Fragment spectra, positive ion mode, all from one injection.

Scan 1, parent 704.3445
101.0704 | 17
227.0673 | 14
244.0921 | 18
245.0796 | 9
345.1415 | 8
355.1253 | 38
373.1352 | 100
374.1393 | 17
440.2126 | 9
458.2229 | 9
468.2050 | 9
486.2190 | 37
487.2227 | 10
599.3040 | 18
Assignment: Likely formula C29H49N7O13 ([M+H]+, ion C29H50N7O13+). Likely class: Polypeptides. (p = 0.88). Elutes at 186 s.
Peaks:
101.0704 C4H9N2O+
244.0921 C9H14N3O5+
345.1415 C13H21N4O7+
599.3040 C26H43N6O10+ loss of C3H7NO3

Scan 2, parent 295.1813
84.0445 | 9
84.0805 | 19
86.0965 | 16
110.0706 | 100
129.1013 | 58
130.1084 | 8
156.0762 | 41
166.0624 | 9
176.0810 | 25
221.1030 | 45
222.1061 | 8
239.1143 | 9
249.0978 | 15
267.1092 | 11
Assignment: Low-mass fragments fit 86.0965 C5H12N+, 84.0805 C5H10N+, 84.0445 C4H6NO+. No confident formula. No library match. Elutes at 188 s.

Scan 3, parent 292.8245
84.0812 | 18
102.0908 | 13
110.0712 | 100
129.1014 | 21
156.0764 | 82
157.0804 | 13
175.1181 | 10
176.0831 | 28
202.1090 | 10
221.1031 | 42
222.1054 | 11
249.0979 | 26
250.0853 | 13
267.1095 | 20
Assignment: Low-mass fragments fit 84.0812 C5H10N+. No confident formula. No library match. Elutes at 188 s.

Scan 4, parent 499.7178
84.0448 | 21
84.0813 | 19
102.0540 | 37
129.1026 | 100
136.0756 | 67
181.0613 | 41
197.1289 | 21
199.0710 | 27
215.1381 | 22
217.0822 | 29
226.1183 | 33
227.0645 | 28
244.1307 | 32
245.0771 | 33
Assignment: Low-mass fragments fit 129.1026 C6H13N2O+, 102.0540 C4H8NO2+, 84.0813 C5H10N+, 84.0448 C4H6NO+. No confident formula. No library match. Elutes at 188 s.

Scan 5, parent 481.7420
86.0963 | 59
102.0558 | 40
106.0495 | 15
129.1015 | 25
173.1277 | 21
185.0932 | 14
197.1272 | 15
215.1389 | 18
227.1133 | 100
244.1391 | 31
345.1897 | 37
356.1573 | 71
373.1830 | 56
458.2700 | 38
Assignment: Low-mass fragments fit 106.0495 C3H8NO3+, 102.0558 C4H8NO2+, 86.0963 C5H12N+. No confident formula. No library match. Elutes at 190 s.

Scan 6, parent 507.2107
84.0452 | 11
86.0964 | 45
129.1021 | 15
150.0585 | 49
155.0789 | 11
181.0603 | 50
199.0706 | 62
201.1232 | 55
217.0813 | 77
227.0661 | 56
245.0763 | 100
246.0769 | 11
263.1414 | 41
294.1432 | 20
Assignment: Low-mass fragments fit 86.0964 C5H12N+, 84.0452 C4H6NO+. No confident formula. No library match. Elutes at 190 s.

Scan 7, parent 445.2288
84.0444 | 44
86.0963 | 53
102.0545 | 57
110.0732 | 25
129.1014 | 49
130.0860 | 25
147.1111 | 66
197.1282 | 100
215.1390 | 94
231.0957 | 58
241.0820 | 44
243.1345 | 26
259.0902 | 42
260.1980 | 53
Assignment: Low-mass fragments fit 102.0545 C4H8NO2+, 86.0963 C5H12N+, 84.0444 C4H6NO+. No confident formula. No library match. Elutes at 191 s.

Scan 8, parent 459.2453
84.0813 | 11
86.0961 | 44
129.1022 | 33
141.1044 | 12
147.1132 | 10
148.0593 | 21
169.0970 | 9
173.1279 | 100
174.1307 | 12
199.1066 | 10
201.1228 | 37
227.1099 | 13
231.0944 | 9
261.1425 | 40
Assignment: Low-mass fragments fit 86.0961 C5H12N+, 84.0813 C5H10N+. No confident formula. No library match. Elutes at 191 s.

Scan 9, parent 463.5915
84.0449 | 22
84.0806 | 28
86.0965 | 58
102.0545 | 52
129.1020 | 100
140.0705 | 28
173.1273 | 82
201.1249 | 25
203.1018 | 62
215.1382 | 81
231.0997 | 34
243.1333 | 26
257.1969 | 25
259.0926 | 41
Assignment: Low-mass fragments fit 102.0545 C4H8NO2+, 86.0965 C5H12N+, 84.0806 C5H10N+, 84.0449 C4H6NO+. No confident formula. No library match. Elutes at 192 s.

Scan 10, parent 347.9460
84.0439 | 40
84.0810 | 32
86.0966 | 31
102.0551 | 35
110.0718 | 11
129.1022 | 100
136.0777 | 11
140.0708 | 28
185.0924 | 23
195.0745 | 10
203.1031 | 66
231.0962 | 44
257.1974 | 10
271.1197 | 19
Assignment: Low-mass fragments fit 140.0708 C7H10NO2+, 102.0551 C4H8NO2+, 86.0966 C5H12N+, 84.0810 C5H10N+, 84.0439 C4H6NO+. No confident formula. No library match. Elutes at 192 s.

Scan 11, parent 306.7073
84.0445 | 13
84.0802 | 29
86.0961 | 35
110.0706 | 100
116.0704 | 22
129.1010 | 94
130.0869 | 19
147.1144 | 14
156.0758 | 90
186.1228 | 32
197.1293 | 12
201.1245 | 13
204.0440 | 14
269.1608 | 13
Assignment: Low-mass fragments fit 86.0961 C5H12N+, 84.0802 C5H10N+, 84.0445 C4H6NO+. No confident formula. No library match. Elutes at 193 s.

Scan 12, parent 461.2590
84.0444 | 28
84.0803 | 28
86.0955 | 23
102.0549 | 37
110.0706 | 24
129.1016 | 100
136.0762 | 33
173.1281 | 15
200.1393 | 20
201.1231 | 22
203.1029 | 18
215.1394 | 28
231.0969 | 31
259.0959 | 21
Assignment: Low-mass fragments fit 136.0762 C8H10NO+, 110.0706 C5H8N3+, 102.0549 C4H8NO2+, 84.0803 C5H10N+, 84.0444 C4H6NO+. No confident formula. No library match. Elutes at 193 s.

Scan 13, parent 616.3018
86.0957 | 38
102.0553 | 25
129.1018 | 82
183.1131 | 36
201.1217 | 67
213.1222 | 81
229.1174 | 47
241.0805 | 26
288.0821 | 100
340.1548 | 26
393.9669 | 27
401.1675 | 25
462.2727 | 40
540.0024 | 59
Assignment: Low-mass fragments fit 102.0553 C4H8NO2+, 86.0957 C5H12N+. No confident formula. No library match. Elutes at 194 s.

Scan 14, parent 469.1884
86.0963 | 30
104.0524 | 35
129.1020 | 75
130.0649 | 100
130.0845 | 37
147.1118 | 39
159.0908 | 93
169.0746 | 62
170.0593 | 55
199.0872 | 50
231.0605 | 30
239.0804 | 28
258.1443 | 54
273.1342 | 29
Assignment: Low-mass fragments fit 159.0908 C10H11N2+, 130.0649 C9H8N+, 86.0963 C5H12N+. No confident formula. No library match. Elutes at 195 s.

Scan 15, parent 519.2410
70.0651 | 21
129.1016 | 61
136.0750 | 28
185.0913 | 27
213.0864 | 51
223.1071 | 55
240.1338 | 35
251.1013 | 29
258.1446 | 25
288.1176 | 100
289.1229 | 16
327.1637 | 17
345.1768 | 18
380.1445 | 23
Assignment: Low-mass fragments fit 70.0651 C4H8N+. No confident formula. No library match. Elutes at 197 s.

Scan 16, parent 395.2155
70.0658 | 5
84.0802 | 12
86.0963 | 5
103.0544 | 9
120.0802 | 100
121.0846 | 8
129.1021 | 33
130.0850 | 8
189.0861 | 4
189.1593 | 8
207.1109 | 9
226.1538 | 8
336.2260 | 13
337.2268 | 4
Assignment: Low-mass fragments fit 120.0802 C8H10N+, 103.0544 C8H7+, 84.0802 C5H10N+, 70.0658 C4H8N+. No confident formula. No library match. Elutes at 198 s.

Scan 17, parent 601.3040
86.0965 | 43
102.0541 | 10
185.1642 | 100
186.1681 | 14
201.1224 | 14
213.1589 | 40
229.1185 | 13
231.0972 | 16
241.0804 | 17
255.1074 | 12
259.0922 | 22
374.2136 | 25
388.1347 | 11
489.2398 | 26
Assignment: Low-mass fragments fit 102.0541 C4H8NO2+, 86.0965 C5H12N+. No confident formula. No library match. Elutes at 200 s.

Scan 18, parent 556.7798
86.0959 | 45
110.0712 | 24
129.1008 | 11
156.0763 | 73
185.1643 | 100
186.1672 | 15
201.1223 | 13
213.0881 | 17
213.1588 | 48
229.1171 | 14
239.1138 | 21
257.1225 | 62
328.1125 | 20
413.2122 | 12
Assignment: Low-mass fragments fit 156.0763 C6H10N3O2+, 86.0959 C5H12N+. No confident formula. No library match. Elutes at 202 s.

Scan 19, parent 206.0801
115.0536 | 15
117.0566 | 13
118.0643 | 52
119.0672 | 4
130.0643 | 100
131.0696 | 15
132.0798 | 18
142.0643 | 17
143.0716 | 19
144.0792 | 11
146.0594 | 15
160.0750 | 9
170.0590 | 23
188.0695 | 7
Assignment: [M+H]+ of C11H11NO3, probably Indolelactic acid, O=C(O)C(O)Cc1c[nH]c2ccccc12. Likely class: Indoles and derivatives. (p = 0.90). Elutes at 206 s.
Possible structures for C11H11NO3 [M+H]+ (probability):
Indolelactic acid, O=C(O)C(O)Cc1c[nH]c2ccccc12, p=90%
not listed, p=10%
Peaks:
115.0536 C9H7+ loss of C2H5NO3
117.0566 C8H7N+•
118.0643 C8H8N+ loss of C3H4O3
130.0643 C9H8N+ indolylmethyl (quinolinium)
132.0798 C9H10N+ loss of C2H2O3
142.0643 C10H8N+ loss of CH2O2 + H2O
146.0594 C9H8NO+ loss of C2H4O2
160.0750 C10H10NO+ loss of CH2O2

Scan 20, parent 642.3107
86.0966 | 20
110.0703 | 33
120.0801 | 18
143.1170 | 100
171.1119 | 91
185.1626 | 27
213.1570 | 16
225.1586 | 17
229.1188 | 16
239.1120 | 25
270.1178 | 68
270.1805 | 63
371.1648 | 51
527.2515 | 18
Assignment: Tentative composition C30H45N5NaO9+. Another ion of the same compound would help confirm this. (p = 0.61). Elutes at 208 s.
Peaks:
86.0966 C5H12N+
120.0801 C8H10N+
143.1170 C7H15N2O+
213.1570 C9H22N2NaO2+
527.2515 C27H35N4O7+ loss of C3H10NNaO2

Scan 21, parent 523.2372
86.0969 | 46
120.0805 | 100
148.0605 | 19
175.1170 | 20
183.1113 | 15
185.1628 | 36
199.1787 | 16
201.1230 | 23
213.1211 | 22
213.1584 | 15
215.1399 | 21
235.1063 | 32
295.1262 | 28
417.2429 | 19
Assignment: Tentative composition C24H35N4O9+. A better scan would help confirm this. (p = 0.58). Elutes at 212 s.
Peaks:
86.0969 C5H12N+
120.0805 C8H10N+
148.0605 C5H10NO4+
201.1230 C9H17N2O3+
215.1399 C10H19N2O3+

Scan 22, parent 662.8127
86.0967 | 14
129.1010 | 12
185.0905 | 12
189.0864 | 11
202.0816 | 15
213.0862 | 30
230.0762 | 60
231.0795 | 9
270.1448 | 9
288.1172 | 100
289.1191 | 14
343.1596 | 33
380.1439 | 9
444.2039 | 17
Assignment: Low-mass fragments fit 86.0967 C5H12N+. No confident formula. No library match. Elutes at 213 s.

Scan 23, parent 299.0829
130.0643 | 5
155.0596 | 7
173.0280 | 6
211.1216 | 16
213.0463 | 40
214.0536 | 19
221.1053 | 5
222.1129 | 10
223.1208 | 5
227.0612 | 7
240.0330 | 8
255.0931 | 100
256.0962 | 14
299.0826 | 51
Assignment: Neutral losses: CO2 to 255.0931. Tentative formulas, best first: C16H12FN2O3+ 0.72. Top candidate: [M+H]+ of C16H11FN2O3. If C16H12FN2O3+: main product ions: 255.0931 C15H12FN2O+, 213.0463 C12H6FN2O+, 155.0596 C10H7N2+, 130.0643 C9H8N+. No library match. Elutes at 215 s.

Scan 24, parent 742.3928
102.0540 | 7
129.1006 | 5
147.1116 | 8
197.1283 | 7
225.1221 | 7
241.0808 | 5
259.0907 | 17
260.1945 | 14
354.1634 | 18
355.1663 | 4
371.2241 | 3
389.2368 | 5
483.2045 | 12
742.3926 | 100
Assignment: Low-mass fragments fit 102.0540 C4H8NO2+. No confident formula. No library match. Elutes at 216 s.

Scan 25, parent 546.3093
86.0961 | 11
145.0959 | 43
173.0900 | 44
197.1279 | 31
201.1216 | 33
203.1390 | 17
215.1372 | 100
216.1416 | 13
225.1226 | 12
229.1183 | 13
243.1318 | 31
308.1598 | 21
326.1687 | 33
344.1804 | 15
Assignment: Low-mass fragments fit 86.0961 C5H12N+. No confident formula. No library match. Elutes at 217 s.

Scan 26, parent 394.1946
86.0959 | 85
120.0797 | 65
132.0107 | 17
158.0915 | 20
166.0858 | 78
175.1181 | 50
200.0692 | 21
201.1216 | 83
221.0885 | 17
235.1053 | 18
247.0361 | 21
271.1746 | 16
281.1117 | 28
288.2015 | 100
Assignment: Low-mass fragments fit 158.0915 C6H12N3O2+, 86.0959 C5H12N+. No confident formula. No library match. Elutes at 218 s.

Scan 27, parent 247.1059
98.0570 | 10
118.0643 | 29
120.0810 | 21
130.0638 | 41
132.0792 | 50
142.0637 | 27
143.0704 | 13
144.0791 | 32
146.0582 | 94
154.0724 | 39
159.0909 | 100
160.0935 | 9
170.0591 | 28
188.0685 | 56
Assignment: Low-mass fragments fit 159.0909 C10H11N2+, 120.0810 C8H10N+, 118.0643 C8H8N+. No confident formula. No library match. Elutes at 219 s.

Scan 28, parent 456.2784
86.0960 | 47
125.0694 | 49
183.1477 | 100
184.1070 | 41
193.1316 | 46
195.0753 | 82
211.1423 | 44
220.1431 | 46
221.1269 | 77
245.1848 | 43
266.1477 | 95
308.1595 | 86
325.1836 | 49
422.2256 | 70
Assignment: Low-mass fragments fit 86.0960 C5H12N+. No confident formula. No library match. Elutes at 219 s.

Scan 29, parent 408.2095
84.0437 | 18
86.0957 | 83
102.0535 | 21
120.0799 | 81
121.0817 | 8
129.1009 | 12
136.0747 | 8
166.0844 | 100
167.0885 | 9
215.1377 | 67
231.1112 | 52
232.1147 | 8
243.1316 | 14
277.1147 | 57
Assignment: Low-mass fragments fit 120.0799 C8H10N+, 86.0957 C5H12N+, 84.0437 C4H6NO+. No confident formula. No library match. Elutes at 221 s.

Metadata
Source given for the study: food metagenome
Acquired on: maXis
Preparation in this study: Ethanol extraction (FoodOmics protocol); C18 reversed-phase UHPLC; Bruker maXis Impact qTOF, positive polarity, MS and MS/MS.
Material: turkey
Method: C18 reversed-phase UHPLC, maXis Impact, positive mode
Extract: ethanol
Data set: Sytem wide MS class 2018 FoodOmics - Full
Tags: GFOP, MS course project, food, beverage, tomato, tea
